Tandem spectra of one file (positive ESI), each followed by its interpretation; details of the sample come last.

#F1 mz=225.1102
81.034 : 41 "C5H5O+" | 83.086 : 22 "C6H11+" | 95.050 : 24 "C6H7O+" | 119.085 : 11 "C9H11+" | 125.072 : 8 | 133.101 : 9 "C10H13+ (H5NaO4 lost)" | 157.101 : 14 | 175.112 : 12 | 193.123 : 25 | 225.110 : 100 "C10H18NaO4+ (precursor)"
Assignment: Best ion formula, uncertain: C10H18NaO4+. This spectrum alone may not be enough to confirm it. It comes off at 3.3 min.

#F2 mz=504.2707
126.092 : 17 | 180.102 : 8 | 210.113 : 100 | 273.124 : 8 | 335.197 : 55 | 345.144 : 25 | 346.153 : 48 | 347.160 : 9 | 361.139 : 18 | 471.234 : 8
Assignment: Small ions: 126.092 C7H12NO+. It comes off at 3.4 min.

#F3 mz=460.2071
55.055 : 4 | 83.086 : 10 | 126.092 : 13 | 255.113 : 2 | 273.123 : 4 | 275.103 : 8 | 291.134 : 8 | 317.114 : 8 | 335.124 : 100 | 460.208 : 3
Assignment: Ranked ion formulas (unconfirmed): C23H30N3O7+ (score 0.10, explains 91%). Small ions: 126.092 C7H12NO+, 83.086 C6H11+. It comes off at 3.4 min.

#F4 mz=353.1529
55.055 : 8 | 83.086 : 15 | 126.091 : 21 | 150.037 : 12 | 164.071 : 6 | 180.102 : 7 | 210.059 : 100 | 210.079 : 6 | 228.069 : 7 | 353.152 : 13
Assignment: Ranked ion formulas (unconfirmed): C17H25N2O4S+ (score 0.65, explains 82%). If right, neutral C17H24N2O4S, [M+H]+. Assuming C17H25N2O4S+: assigned ions: 228.069 C10H14NO3S+, 210.059 C10H12NO2S+, 180.102 C10H14NO2+, 164.071 C9H10NO2+, 150.037 C8H8NS+, 126.091 C7H12NO+, 83.086 C6H11+, 55.055 C4H7+. It comes off at 3.5 min.

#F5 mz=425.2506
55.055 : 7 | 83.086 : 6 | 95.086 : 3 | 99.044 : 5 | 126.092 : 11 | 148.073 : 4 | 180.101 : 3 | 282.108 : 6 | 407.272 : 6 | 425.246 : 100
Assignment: Small ions: 126.092 C7H12NO+, 99.044 C5H7O2+, 95.086 C7H11+, 83.086 C6H11+, 55.055 C4H7+. It comes off at 3.6 min.

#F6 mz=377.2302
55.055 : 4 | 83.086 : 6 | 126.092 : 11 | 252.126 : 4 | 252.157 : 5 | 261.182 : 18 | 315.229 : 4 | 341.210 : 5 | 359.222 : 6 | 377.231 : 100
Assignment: Precursor loses 2 H2O to 341.210. Small ions: 126.092 C7H12NO+, 83.086 C6H11+. It comes off at 3.7 min.

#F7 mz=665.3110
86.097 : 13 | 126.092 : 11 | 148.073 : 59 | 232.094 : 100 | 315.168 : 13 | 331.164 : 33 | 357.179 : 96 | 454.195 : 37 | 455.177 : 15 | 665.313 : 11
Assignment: Small ions: 126.092 C7H12NO+, 86.097 C5H12N+. It comes off at 3.8 min.

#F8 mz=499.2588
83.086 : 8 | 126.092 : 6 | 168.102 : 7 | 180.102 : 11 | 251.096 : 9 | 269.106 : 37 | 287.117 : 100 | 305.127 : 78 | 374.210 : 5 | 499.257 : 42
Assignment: Small ions: 126.092 C7H12NO+, 83.086 C6H11+. It comes off at 3.9 min.

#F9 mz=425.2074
107.050 : 13 "C7H7O+" | 150.055 : 5 "C8H8NO2+" | 182.081 : 5 "C9H12NO3+" | 243.150 : 10 "C15H19N2O+" | 257.129 : 6 "C15H17N2O2+" | 259.145 : 13 "C15H19N2O2+" | 286.131 : 5 | 303.134 : 9 "C16H19N2O4+" | 318.158 : 7 | 319.165 : 100 "C17H23N2O4+"
Assignment: C24H29N2O5+; most likely C24H28N2O5 as [M+H]+. No structure assigned. It comes off at 3.9 min.

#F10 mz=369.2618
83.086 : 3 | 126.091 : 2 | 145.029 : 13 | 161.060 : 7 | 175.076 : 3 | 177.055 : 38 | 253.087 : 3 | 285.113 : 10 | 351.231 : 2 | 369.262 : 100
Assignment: Small ions: 126.091 C7H12NO+, 83.086 C6H11+. It comes off at 3.9 min.

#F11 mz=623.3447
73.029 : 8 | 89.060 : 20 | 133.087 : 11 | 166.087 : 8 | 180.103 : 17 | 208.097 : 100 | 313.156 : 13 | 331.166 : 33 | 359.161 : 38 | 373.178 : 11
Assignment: Small ions: 166.087 C9H12NO2+, 133.087 C6H13O3+, 89.060 C4H9O2+. It comes off at 4.0 min.

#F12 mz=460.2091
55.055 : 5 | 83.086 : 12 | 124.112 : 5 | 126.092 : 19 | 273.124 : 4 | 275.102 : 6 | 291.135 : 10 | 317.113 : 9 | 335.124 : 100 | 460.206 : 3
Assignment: Small ions: 126.092 C7H12NO+, 83.086 C6H11+. It comes off at 4.0 min.

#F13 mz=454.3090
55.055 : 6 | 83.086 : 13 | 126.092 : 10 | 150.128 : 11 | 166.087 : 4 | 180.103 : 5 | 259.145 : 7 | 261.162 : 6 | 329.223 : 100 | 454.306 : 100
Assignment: Small ions: 150.128 C10H16N+, 126.092 C7H12NO+, 83.086 C6H11+. It comes off at 4.0 min.

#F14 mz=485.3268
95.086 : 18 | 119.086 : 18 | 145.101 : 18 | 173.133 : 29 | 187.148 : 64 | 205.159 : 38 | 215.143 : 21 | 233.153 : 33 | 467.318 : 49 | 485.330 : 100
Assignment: Precursor loses H2O to 467.318. Small ions: 173.133 C13H17+, 145.101 C11H13+, 119.086 C9H11+, 95.086 C7H11+. It comes off at 4.1 min.

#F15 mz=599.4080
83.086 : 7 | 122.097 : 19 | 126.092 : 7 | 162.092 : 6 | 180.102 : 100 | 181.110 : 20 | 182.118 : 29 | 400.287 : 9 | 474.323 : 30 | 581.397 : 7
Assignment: Small ions: 126.092 C7H12NO+, 122.097 C8H12N+, 83.086 C6H11+. It comes off at 4.2 min.

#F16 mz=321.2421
81.071 : 5 "C6H9+" | 95.086 : 5 "C7H11+" | 107.086 : 6 "C8H11+" | 109.102 : 12 "C8H13+" | 121.102 : 6 "C9H13+" | 133.101 : 7 "C10H13+" | 135.117 : 12 "C10H15+" | 163.112 : 11 "C11H15O+" | 275.237 : 31 "C19H31O+ (CH2O2 lost)" | 303.232 : 100 "C20H31O2+ (H2O lost)"
Assignment: [M+H]+ of C20H32O3; a weak lead is 12,15-Epoxy-13,14-dimethyloctadeca-12,14,16-trienoic acid, CC=Cc1oc(CCCCCCCCCCC(=O)O)c(C)c1C or something close to it. It comes off at 4.6 min.
Chance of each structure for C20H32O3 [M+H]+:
  12,15-Epoxy-13,14-dimethyloctadeca-12,14,16-trienoic acid, CC=Cc1oc(CCCCCCCCCCC(=O)O)c(C)c1C (0.58)
  6-Oxocativic acid, CC1=CC(=O)C2C(C)(C)CCCC2(C)C1CCC(C)CC(=O)O (0.06)
  something else (0.36)

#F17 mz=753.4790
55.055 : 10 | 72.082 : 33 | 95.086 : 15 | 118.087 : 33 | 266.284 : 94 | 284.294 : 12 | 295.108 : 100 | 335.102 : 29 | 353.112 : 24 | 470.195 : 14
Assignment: Small ions: 118.087 C5H12NO2+. It comes off at 4.6 min.

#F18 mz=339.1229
81.071 : 24 "C6H9+" | 95.086 : 22 "C7H11+" | 132.958 : 95 | 147.044 : 100 "C9H7O2+" | 177.055 : 78 "C10H9O3+" | 223.075 : 29 "C15H11O2+" | 255.103 : 72 "C16H15O3+ (C4H4O2 lost)" | 321.151 : 50 | 321.257 : 31 | 339.123 : 23 "C20H19O5+ (precursor)"
Assignment: [M+H]+ of C20H18O5; probably Demethoxycurcumin, COc1cc(C=CC(=O)CC(=O)C=Cc2ccc(O)cc2)ccc1O or a near isomer. Likely class: Diarylheptanoids. It comes off at 4.7 min.
Chance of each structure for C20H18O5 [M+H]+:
  Demethoxycurcumin, COc1cc(C=CC(=O)CC(=O)C=Cc2ccc(O)cc2)ccc1O (0.35)
  COc1cccc(C=CC(=O)CC(=O)C=Cc2ccc(O)cc2)c1O (0.08)
  COc1cc(O)ccc1C=CC(=O)CC(=O)C=Cc1ccc(O)cc1 (0.08)
  COc1ccc(C=CC(=O)CC(=O)C=Cc2ccc(O)cc2)cc1O (0.06)
  something else (0.43)

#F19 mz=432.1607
105.034 : 24 "C7H5O+" | 123.024 : 33 "C7H4FO+" | 131.086 : 33 "C10H11+" | 245.081 : 100 "C14H13O4+" | 253.066 : 35 | 255.118 : 27 | 263.071 : 38 | 279.118 : 20 | 323.108 : 32 | 341.119 : 63
Assignment: Best ion formula, uncertain: C26H23FNO4+. It comes off at 4.8 min.

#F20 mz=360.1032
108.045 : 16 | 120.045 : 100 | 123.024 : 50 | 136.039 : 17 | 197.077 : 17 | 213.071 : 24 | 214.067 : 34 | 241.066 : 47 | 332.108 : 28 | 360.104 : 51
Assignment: Ranked ion formulas (unconfirmed): C22H15FNO3+ (score 0.17, explains 93%). Precursor loses CO to 332.108. Small ions: 108.045 C6H6NO+. It comes off at 4.9 min.

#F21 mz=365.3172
67.055 : 8 "C5H7+" | 69.071 : 7 "C5H9+" | 81.070 : 12 "C6H9+" | 95.086 : 10 "C7H11+" | 109.102 : 7 "C8H13+" | 121.102 : 6 "C9H13+" | 133.101 : 6 "C10H13+" | 145.102 : 5 "C11H13+" | 255.211 : 5 "C19H27+" | 365.317 : 100 "C22H41N2O2+ (precursor)"
Assignment: Best ion formula, uncertain: C22H41N2O2+. It comes off at 5.0 min.

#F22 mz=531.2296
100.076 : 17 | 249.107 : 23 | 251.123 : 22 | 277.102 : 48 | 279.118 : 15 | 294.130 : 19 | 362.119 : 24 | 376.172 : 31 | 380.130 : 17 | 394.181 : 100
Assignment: Small ions: 100.076 C5H10NO+. It comes off at 5.0 min.

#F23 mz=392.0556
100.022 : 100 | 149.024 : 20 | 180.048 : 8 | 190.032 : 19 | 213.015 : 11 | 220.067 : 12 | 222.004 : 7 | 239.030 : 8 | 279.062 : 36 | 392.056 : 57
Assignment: Ranked ion formulas (unconfirmed): C16H14N3O7S+ (score 0.18, explains 80%). It comes off at 5.0 min.

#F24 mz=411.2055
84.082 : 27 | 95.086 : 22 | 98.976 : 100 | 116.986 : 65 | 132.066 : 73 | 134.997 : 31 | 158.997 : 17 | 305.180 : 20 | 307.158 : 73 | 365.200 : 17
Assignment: Precursor loses CH2O2 to 365.200. Small ions: 132.066 C5H10NO3+, 95.086 C7H11+. It comes off at 5.1 min.

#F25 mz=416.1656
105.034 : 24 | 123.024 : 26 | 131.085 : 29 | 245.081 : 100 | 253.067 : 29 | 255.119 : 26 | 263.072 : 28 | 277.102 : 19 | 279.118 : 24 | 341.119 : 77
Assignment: Small ions: 131.085 C10H11+. It comes off at 5.1 min.

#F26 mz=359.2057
59.050 : 100 "C3H7O+" | 81.034 : 19 "C5H5O+" | 87.045 : 20 "C4H7O2+" | 109.029 : 35 "C6H5O2+" | 111.044 : 13 "C6H7O2+" | 125.024 : 16 "C6H5O3+" | 127.039 : 17 "C6H7O3+" | 167.071 : 24 "C9H11O3+" | 185.081 : 13 "C9H13O4+" | 359.208 : 48 "C18H31O7+ (precursor)"
Assignment: C18H31O7+; most likely C18H30O7 as [M+H]+. No structure assigned. It comes off at 5.1 min.

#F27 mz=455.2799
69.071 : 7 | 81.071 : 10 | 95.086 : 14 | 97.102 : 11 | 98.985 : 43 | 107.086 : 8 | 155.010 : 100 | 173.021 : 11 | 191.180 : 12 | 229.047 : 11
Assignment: Small ions: 107.086 C8H11+, 97.102 C7H13+, 95.086 C7H11+, 81.071 C6H9+, 69.071 C5H9+. It comes off at 5.2 min.

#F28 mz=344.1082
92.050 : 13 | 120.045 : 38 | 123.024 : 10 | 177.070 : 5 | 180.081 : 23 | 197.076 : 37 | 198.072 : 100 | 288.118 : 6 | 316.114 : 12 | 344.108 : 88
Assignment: Ranked ion formulas (unconfirmed): C15H23NO4PS+ (score 0.20, explains 84%); C22H15FNO2+ (score 0.11, explains 89%). Precursor loses CO to 316.114. Small ions: 92.050 C6H6N+. It comes off at 5.3 min.

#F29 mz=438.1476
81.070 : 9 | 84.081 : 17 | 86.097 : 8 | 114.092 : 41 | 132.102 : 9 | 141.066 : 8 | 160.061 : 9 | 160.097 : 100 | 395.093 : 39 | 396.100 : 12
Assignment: Small ions: 160.097 C7H14NO3+, 141.066 C6H9N2O2+, 132.102 C6H14NO2+, 114.092 C6H12NO+, 86.097 C5H12N+, 84.081 C5H10N+, 81.070 C6H9+. It comes off at 5.4 min.

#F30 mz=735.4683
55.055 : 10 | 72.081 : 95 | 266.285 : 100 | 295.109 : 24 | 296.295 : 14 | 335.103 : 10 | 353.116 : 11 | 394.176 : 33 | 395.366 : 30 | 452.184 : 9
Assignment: Small ions: 72.081 C4H10N+. It comes off at 5.6 min.

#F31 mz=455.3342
95.086 : 4 "C7H11+" | 109.102 : 4 "C8H13+" | 115.037 : 28 "C3H8NaO3+" | 121.102 : 3 "C9H13+" | 149.134 : 4 "C11H17+" | 155.011 : 6 | 191.180 : 11 "C14H23+" | 201.165 : 3 "C15H21+" | 203.181 : 5 | 455.334 : 100 "C24H48NaO6+ (precursor)"
Assignment: C24H48NaO6+; most likely C24H48O6 as [M+Na]+. No structure assigned. A better scan would help confirm this. It comes off at 5.8 min.

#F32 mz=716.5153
57.071 : 10 "C4H9+" | 71.086 : 9 "C5H11+" | 87.045 : 15 "C4H7O2+" | 89.060 : 59 "C4H9O2+" | 103.039 : 100 "C4H7O3+" | 103.076 : 7 "C5H11O2+" | 131.070 : 6 "C6H11O3+" | 133.086 : 40 "C6H13O3+" | 175.097 : 5 "C8H15O4+" | 177.112 : 12 "C8H17O4+"
Assignment: [M+NH4]+ of C35H70O13; a weak lead is CCCCCCCCCCCCCOCCOCCOCCOCCOCCOCCOCCOCCOCCOCCOCC(=O)O or something close to it. Likely class: Carboxylic acids and derivatives. It comes off at 6.0 min.
Chance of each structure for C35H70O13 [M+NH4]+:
  CCCCCCCCCCCCCOCCOCCOCCOCCOCCOCCOCCOCCOCCOCCOCC(=O)O (0.57)
  something else (0.43)

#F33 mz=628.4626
57.071 : 14 "C4H9+" | 59.050 : 11 "C3H7O+" | 85.102 : 12 "C6H13+" | 87.045 : 18 "C4H7O2+" | 89.060 : 61 "C4H9O2+" | 103.039 : 100 "C4H7O3+" | 133.086 : 44 "C6H13O3+" | 147.066 : 9 "C6H11O4+" | 175.096 : 9 | 177.113 : 12 "C8H17O4+"
Assignment: [M+NH4]+ of C31H62O11; a weak lead is CCCCCCCCCCCCCOCCOCCOCCOCCOCCOCCOCCOCCOCC(=O)O or something close to it. Likely class: Carboxylic acids and derivatives. It comes off at 6.0 min.
Chance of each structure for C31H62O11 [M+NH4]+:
  CCCCCCCCCCCCCOCCOCCOCCOCCOCCOCCOCCOCCOCC(=O)O (0.57)
  something else (0.43)

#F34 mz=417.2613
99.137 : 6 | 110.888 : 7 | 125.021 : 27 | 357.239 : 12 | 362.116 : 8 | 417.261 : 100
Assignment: Best ion formula, uncertain: C23H38NaO5+. It comes off at 6.3 min.

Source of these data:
Organism or sample type: Homo sapiens
Mass spectrometer: Q Exactive
Study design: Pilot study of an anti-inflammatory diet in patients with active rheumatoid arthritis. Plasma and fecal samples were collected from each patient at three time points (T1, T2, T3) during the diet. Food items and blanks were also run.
Treatment: anti-inflammatory diet
Material: feces
Clinical group: rheumatoid arthritis
Method: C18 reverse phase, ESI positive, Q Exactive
Time: visit T3
Extract: methanol-water (1:1)
Dataset: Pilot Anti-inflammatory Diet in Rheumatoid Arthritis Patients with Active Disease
